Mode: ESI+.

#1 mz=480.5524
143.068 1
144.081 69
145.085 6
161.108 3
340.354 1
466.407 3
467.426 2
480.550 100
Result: Tentative composition C33H70N+. A better scan would help confirm this. Elutes at 10.7 min.

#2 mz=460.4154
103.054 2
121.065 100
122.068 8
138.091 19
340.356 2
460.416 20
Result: [M+H]+ of C30H53NO2; probably N-Docosanoyltyramine, CCCCCCCCCCCCCCCCCCCCCC(=O)NCCc1ccc(O)cc1 or a near isomer. Class: Phenols. (p = 0.83). Elutes at 10.3 min.
Chance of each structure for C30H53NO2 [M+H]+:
N-Docosanoyltyramine, CCCCCCCCCCCCCCCCCCCCCC(=O)NCCc1ccc(O)cc1: 0.50
other: 0.50

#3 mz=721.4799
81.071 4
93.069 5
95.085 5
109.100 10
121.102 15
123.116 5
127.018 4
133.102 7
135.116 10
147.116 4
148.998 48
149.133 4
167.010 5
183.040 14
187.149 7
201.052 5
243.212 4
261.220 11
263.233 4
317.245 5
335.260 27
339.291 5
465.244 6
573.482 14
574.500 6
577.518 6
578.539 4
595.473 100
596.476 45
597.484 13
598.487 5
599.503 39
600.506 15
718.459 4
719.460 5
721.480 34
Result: Ion C39H71NaO8P+, likely [M+Na]+ of C39H71O8P; structure open. (p = 0.85). Elutes at 9.0 min.
Chance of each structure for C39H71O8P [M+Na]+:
CCC=CCC=CCC=CCCCCCCCC(=O)OC(COC(=O)CCCCCCCCCCCCCCC)COP(=O)(O)OCC: 0.30
CCCCCC=CCCCCCCCC(=O)OCC(COP(=O)(O)OCC)OC(=O)CCCCCCCC=CCC=CCCCCCC: 0.05
CCC=CCC=CCC=CCCCCCCCCCC(=O)OC(COC(=O)CCCCCCCCCCCCC)COP(=O)(O)OCC: 0.04
other: 0.61

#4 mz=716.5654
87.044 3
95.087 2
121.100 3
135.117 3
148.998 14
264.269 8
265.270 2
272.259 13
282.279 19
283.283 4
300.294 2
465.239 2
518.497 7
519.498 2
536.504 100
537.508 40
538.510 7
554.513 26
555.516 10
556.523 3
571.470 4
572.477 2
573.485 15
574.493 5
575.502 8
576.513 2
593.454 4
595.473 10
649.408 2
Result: Neutral losses: C6H10O5 to 554.513. Probably HexCer 34:1;O3, C40H77NO9, as [M+H]+. A better scan would help confirm this. (p = 0.79). Elutes at 10.2 min.

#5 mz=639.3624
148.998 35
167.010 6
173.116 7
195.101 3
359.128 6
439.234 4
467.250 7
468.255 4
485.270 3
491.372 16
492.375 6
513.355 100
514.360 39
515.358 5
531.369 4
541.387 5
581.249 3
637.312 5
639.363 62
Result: Tentative composition C32H57NaO9P+. (p = 0.50). Elutes at 8.9 min.

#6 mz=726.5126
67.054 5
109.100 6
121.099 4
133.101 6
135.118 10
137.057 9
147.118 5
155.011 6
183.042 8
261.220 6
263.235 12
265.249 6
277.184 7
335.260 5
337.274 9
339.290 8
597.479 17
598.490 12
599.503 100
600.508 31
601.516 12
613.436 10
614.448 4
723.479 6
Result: Tentative composition C41H74O8P+. The selected precursor is its M+1 isotope peak. (p = 0.53). Elutes at 8.8 min.

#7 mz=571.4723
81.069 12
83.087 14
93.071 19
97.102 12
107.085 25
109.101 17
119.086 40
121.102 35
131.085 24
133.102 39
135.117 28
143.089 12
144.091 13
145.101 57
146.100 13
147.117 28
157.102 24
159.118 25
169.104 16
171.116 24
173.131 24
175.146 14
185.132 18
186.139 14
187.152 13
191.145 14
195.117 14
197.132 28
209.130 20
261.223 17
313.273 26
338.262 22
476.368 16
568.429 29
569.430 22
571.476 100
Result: Low-mass fragments fit 145.101 C11H13+, 135.117 C10H15+, 133.102 C10H13+, 121.102 C9H13+, 119.086 C9H11+. Formula: undetermined. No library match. Elutes at 9.9 min.

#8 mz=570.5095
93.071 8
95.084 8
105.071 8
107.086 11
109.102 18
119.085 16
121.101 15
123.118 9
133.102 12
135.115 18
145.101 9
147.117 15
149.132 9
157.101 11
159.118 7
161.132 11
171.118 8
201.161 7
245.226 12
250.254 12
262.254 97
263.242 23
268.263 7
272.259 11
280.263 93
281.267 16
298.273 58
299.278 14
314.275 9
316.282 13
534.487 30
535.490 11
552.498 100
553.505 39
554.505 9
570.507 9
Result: Neutral losses: H2O to 552.498, 2 H2O to 534.487. Ion C34H68NO5+, likely [M+H]+ of C34H67NO5; structure open. (p = 0.97). Elutes at 10.3 min.

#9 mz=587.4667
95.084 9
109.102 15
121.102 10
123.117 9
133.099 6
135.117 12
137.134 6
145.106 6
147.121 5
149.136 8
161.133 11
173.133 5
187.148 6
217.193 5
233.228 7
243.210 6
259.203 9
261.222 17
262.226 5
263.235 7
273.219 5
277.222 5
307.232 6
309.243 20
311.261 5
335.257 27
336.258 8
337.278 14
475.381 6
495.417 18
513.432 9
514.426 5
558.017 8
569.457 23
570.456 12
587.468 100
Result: Neutral losses: H2O to 569.457. Tentative composition C37H63O5+. Elutes at 10.1 min.

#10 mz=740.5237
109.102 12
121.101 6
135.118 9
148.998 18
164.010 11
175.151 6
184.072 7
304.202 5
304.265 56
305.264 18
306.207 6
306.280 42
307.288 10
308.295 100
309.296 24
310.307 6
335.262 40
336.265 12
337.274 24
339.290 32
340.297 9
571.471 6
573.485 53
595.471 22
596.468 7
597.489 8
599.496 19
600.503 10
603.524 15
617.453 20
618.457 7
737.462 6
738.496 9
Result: [M+H]+ of C41H74NO8P; a weak lead is LNAPE 18:2/N-18:2, CCCCCC=CCC=CCCCCCCCC(=O)NCCOP(=O)(O)OCC(O)COC(=O)CCCCCCCC=CCC=CCCCCC or something close to it. A better scan would help confirm this. (p = 0.59). Elutes at 9.3 min.
Chance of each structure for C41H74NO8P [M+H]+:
LNAPE 18:2/N-18:2, CCCCCC=CCC=CCCCCCCCC(=O)NCCOP(=O)(O)OCC(O)COC(=O)CCCCCCCC=CCC=CCCCCC: 0.59
other: 0.41

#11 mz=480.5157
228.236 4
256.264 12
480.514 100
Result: Tentative composition C32H66NO+. (p = 0.83). Elutes at 9.0 min.
Chance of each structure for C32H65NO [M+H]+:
N-octadecyltetradecanamide, CCCCCCCCCCCCCCCCCCNC(=O)CCCCCCCCCCCCC: 0.21
N-hexadecylhexadecanamide, CCCCCCCCCCCCCCCCNC(=O)CCCCCCCCCCCCCCC: 0.09
other: 0.70

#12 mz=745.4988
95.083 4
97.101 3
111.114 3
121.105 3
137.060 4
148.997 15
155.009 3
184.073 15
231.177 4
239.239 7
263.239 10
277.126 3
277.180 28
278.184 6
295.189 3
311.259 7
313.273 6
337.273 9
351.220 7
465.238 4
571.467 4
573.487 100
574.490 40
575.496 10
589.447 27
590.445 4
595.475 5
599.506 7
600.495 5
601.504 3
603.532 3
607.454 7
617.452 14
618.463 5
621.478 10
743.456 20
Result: Ion C40H74O10P+, likely [M+H]+ of C40H73O10P; structure open. Class: Glycerophospholipids. (p = 0.89). Elutes at 8.4 min.

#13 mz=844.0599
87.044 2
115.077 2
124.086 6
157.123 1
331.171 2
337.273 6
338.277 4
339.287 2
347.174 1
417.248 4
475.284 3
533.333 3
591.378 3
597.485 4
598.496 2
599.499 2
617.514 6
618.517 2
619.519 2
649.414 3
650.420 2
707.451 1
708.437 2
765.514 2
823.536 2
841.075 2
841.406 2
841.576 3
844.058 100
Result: Low-mass fragments fit 157.123 C9H17O2+, 87.044 C4H7O2+. Formula: undetermined. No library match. Elutes at 10.8 min.

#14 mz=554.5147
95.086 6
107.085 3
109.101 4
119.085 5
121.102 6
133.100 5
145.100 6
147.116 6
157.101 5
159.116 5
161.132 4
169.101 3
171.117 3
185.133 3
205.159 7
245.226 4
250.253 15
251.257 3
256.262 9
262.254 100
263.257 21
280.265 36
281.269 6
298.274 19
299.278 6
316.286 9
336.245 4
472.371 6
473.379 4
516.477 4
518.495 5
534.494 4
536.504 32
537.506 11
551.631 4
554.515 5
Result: Neutral losses: H2O to 536.504. A weak lead: Cer 34:1;O3, C34H67NO4, [M+H]+. (p = 0.59). Elutes at 10.7 min.

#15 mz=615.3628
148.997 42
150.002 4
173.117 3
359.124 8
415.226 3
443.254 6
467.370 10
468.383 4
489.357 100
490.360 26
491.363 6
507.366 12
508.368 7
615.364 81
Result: Ion C30H57NaO9P+, likely [M+Na]+ of C30H57O9P; structure open. (p = 0.81). Elutes at 9.3 min.
Chance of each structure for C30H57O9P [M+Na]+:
CCCCCCCCCCCCCCCC(=O)OCC(COP(=O)(O)OCC)OC(=O)CCCCCCCC=O (in silico): 0.20
other: 0.80

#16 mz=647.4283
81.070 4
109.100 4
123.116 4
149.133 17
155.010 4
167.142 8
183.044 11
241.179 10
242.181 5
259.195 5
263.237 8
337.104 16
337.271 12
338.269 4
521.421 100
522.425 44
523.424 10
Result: Ion C34H64O9P+, likely [M+H]+ of C34H63O9P; structure open. (p = 0.76). Elutes at 9.1 min.
Chance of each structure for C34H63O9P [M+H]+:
CCCCCC=CCC=CCCCCCCCC(=O)OC(COC(=O)CCCCCCCCCCO)COP(=O)(O)OCC (in silico): 0.11
CCCCCC=CCC=CCCCCCCCC(=O)OCC(COP(=O)(O)OCC)OC(=O)CCCCCCCCCCO (in silico): 0.05
other: 0.84

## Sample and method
Source given for the study: food metagenome
Acquired on: maXis
Study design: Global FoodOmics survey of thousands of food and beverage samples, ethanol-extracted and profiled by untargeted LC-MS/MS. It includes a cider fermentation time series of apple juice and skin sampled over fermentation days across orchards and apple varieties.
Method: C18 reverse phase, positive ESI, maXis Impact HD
Material: food
Extract: ethanol-water
Study: GFOP - Food - Plate1-26;28
Keywords: Food, Global FoodOmics, GFOP, Beverage
